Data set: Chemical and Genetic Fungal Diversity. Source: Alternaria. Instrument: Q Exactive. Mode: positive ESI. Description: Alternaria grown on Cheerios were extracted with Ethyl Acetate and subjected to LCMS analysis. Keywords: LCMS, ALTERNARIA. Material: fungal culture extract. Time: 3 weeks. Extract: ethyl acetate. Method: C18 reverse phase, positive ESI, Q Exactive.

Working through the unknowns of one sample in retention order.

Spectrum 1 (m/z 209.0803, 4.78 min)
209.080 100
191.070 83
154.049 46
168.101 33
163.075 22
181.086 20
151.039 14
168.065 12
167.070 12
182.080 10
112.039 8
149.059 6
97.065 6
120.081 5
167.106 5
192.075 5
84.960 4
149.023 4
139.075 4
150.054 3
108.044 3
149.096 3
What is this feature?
C11H13O4+; most likely C11H12O4 as [M+H]+. No structure assigned. Confidence 0.83.
Chance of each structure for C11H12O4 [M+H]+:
6-Methoxymellein, COc1cc(O)c2c(c1)CC(C)OC2=O (6%)
Monaschromone, Cc1c(O)cc2c(c1O)C(=O)OC(C)C2 (4%)
2,4-dihydroxy-3-methyl-6-(2-oxopropyl)benzaldehyde, CC(=O)Cc1cc(O)c(C)c(O)c1C=O (3%)
none of these (87%)
Fragment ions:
m/z 97.065 C6H9O+
m/z 139.075 C8H11O2+ (loss of C3H2O2)
m/z 149.023 C8H5O3+ (loss of C3H8O)
m/z 149.059 C9H9O2+ (loss of C2H4O2)
m/z 151.039 C8H7O3+ (loss of C3H6O)
m/z 163.075 C10H11O2+ (loss of CH2O2)
m/z 167.070 C9H11O3+ (loss of C2H2O)
m/z 181.086 C10H13O3+ (loss of CO)
m/z 191.070 C11H11O3+ (loss of H2O)
m/z 209.080 C11H13O4+ (precursor)

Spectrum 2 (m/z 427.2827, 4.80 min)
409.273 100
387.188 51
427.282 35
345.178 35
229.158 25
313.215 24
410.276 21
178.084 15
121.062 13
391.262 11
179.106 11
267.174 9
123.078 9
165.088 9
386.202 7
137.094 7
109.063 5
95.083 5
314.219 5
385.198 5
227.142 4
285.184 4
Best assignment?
The ion is C27H39O4+. This scan alone may not settle the call. Confidence 0.98.
Fragment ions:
m/z 179.106 C11H15O2+
m/z 227.142 C16H19O+
m/z 229.158 C16H21O+
m/z 267.174 C19H23O+
m/z 285.184 C19H25O2+
m/z 313.215 C21H29O2+
m/z 391.262 C27H35O2+ (loss of 2 H2O)
m/z 409.273 C27H37O3+ (loss of H2O)
m/z 427.282 C27H39O4+ (precursor)

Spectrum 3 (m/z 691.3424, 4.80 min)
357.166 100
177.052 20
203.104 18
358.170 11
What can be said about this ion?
Formula candidates: C38H52NaO10+, score 0.27. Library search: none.

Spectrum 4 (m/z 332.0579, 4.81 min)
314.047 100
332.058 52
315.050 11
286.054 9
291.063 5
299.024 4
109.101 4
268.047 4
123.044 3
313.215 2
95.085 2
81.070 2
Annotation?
Best ion formula, uncertain: C16H14NO5S+. Confidence 0.51.
Chance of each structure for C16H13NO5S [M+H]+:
Altenusinoide B, COc1cc(O)c(C(=O)O)c(-c2cc(O)c3ncsc3c2C)c1 (16%)
Altenusinoide A, COc1cc(O)c(C(=O)O)c(-c2c(C)cc(O)c3ncsc23)c1 (10%)
none of these (74%)
Fragment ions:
m/z 314.047 C16H12NO4S+ (loss of H2O)
m/z 332.058 C16H14NO5S+ (precursor)

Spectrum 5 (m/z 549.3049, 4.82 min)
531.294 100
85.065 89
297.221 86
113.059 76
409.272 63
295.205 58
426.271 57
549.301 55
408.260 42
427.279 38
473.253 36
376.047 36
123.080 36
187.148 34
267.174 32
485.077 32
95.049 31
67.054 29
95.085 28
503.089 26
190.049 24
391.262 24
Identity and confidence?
Neutral losses: H2O to 531.294. By mass alone: 123.080 C8H11O+, 113.059 C6H9O2+, 95.085 C7H11+, 95.049 C6H7O+, 85.065 C5H9O+, 67.054 C5H7+. Formula: undetermined. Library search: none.

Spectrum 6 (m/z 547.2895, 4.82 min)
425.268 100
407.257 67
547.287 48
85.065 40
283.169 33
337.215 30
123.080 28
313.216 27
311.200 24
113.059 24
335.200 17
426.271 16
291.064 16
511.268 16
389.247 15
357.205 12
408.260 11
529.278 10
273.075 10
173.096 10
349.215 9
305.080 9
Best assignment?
Best ion formula, uncertain: C30H43O9+. Confidence 0.59.
Fragment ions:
m/z 85.065 C5H9O+
m/z 113.059 C6H9O2+
m/z 123.080 C8H11O+
m/z 173.096 C12H13O+
m/z 273.075 C15H13O5+
m/z 283.169 C19H23O2+
m/z 291.064 C18H11O4+
m/z 311.200 C21H27O2+
m/z 313.216 C21H29O2+
m/z 335.200 C23H27O2+
m/z 337.215 C23H29O2+
m/z 349.215 C24H29O2+
m/z 357.205 C22H29O4+
m/z 389.247 C27H33O2+
m/z 407.257 C27H35O3+
m/z 425.268 C27H37O4+
m/z 511.268 C30H39O7+ (loss of 2 H2O)
m/z 529.278 C30H41O8+ (loss of H2O)
m/z 547.287 C30H43O9+ (precursor)

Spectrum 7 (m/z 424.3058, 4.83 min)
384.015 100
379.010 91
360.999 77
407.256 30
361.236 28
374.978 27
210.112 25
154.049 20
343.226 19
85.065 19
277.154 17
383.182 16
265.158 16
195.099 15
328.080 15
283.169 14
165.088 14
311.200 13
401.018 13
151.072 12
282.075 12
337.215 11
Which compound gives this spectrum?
Best ion formula, uncertain: C24H42NO5+. This scan alone may not settle the call. Some main peaks are unassigned, so the spectrum may be mixed.

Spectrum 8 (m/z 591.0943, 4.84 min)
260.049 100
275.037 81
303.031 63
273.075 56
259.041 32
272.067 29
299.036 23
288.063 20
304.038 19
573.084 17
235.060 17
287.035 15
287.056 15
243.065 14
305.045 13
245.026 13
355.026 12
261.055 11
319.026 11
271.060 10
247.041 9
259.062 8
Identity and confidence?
Best ion formula, uncertain: C30H23O11S+. Confidence 0.77.
Fragment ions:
m/z 235.060 C12H11O5+
m/z 243.065 C14H11O4+
m/z 245.026 C13H9O3S+
m/z 247.041 C13H11O3S+
m/z 259.041 C14H11O3S+
m/z 260.049 C14H12O3S+•
m/z 271.060 C15H11O5+
m/z 272.067 C15H12O5+•
m/z 273.075 C15H13O5+
m/z 275.037 C14H11O4S+
m/z 288.063 C15H12O6+•
m/z 299.036 C16H11O4S+
m/z 303.031 C15H11O5S+
m/z 319.026 C15H11O6S+
m/z 355.026 C18H11O6S+
m/z 573.084 C30H21O10S+ (loss of H2O)

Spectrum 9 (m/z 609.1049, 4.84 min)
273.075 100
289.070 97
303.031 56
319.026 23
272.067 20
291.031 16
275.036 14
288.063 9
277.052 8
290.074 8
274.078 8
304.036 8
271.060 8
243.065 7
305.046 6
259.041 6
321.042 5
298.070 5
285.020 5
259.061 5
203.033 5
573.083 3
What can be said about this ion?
C30H25O12S+; most likely C30H24O12S as [M+H]+. No structure assigned. Confidence 0.75.
Fragment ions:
m/z 203.033 C11H7O4+
m/z 243.065 C14H11O4+
m/z 259.041 C14H11O3S+
m/z 271.060 C15H11O5+
m/z 272.067 C15H12O5+•
m/z 273.075 C15H13O5+
m/z 275.036 C14H11O4S+
m/z 277.052 C14H13O4S+
m/z 285.020 C15H9O4S+
m/z 289.070 C15H13O6+
m/z 291.031 C14H11O5S+
m/z 303.031 C15H11O5S+
m/z 319.026 C15H11O6S+
m/z 321.042 C15H13O6S+

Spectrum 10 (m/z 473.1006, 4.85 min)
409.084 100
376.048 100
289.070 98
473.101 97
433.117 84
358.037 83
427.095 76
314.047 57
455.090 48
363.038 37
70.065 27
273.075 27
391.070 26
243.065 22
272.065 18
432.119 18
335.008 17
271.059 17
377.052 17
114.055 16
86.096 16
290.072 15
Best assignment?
C22H21N2O8S+; most likely C22H20N2O8S as [M+H]+. No structure assigned. Confidence 0.76.
Fragment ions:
m/z 70.065 C4H8N+
m/z 86.096 C5H12N+
m/z 114.055 C5H8NO2+
m/z 272.065 C19H12S+•
m/z 314.047 C16H12NO4S+
m/z 335.008 C14H9NO7S+•
m/z 358.037 C17H12NO6S+
m/z 376.048 C17H14NO7S+ (loss of C5H7NO)
m/z 391.070 C18H17NO7S+•
m/z 409.084 C21H17N2O5S+ (loss of CH2O2 + H2O)
m/z 427.095 C21H19N2O6S+ (loss of CH2O2)
m/z 455.090 C22H19N2O7S+ (loss of H2O)
m/z 473.101 C22H21N2O8S+ (precursor)

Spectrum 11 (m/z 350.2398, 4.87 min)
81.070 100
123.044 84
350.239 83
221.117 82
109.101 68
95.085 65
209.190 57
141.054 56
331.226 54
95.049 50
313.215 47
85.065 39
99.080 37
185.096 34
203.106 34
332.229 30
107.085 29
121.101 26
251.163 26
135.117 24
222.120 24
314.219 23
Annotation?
The ion is C21H33O4+. The selected precursor is its M+1 isotope peak. Confidence 0.98.

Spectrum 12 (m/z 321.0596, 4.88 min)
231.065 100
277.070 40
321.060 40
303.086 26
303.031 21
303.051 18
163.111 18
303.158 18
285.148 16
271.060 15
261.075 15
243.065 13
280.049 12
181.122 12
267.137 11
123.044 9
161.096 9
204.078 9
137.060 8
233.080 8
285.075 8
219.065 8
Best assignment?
[M+H]+ of C15H12O8; a weak lead is alternarian acid, COc1cc(O)c(C(=O)O)c(-c2c(C)cc(C(=O)O)oc2=O)c1 or something close to it.

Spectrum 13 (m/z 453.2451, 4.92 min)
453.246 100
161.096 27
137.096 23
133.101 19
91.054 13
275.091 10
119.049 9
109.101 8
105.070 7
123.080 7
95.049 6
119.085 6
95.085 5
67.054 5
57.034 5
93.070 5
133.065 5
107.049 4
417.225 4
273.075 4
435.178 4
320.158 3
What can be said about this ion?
Neutral losses: 2 H2O to 417.225. By mass alone: 137.096 C9H13O+, 133.101 C10H13+, 123.080 C8H11O+, 119.085 C9H11+, 109.101 C8H13+, 107.049 C7H7O+, 105.070 C8H9+, 95.085 C7H11+, 95.049 C6H7O+, 93.070 C7H9+, 91.054 C7H7+, 67.054 C5H7+, 57.034 C3H5O+. Possible markers: 91.054 (benzyl or tropylium). Formula candidates: C22H38NaO8+, score 0.19. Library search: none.

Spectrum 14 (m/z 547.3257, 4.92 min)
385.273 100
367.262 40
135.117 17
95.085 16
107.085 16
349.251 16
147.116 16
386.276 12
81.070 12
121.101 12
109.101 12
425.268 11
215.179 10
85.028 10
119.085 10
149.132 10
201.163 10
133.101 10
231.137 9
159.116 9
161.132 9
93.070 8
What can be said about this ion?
C31H47O8+; most likely C31H46O8 as [M+H]+. No structure assigned. Confidence 0.85.
Fragment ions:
m/z 81.070 C6H9+
m/z 85.028 C4H5O2+
m/z 93.070 C7H9+
m/z 95.085 C7H11+
m/z 107.085 C8H11+
m/z 109.101 C8H13+
m/z 119.085 C9H11+
m/z 121.101 C9H13+
m/z 133.101 C10H13+
m/z 135.117 C10H15+
m/z 147.116 C11H15+
m/z 149.132 C11H17+
m/z 159.116 C12H15+
m/z 161.132 C12H17+
m/z 201.163 C15H21+
m/z 215.179 C16H23+
m/z 231.137 C15H19O2+
m/z 349.251 C25H33O+
m/z 367.262 C25H35O2+
m/z 385.273 C25H37O3+
m/z 425.268 C27H37O4+

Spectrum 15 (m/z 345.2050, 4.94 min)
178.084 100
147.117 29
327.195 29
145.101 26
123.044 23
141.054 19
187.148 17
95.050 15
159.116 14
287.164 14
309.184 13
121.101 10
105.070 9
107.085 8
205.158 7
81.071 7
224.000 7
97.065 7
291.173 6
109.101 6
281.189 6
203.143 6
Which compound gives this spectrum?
C21H29O4+; most likely C21H28O4 as [M+H]+. No structure assigned. Confidence 0.81.
Fragment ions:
m/z 97.065 C6H9O+
m/z 105.070 C8H9+
m/z 107.085 C8H11+
m/z 109.101 C8H13+
m/z 121.101 C9H13+
m/z 123.044 C7H7O2+
m/z 141.054 C7H9O3+
m/z 145.101 C11H13+
m/z 147.117 C11H15+
m/z 159.116 C12H15+
m/z 187.148 C14H19+
m/z 203.143 C14H19O+
m/z 205.158 C14H21O+
m/z 281.189 C20H25O+ (loss of CH2O2 + H2O)
m/z 287.164 C18H23O3+ (loss of C3H6O)
m/z 291.173 C21H23O+ (loss of 3 H2O)
m/z 309.184 C21H25O2+ (loss of 2 H2O)
m/z 327.195 C21H27O3+ (loss of H2O)
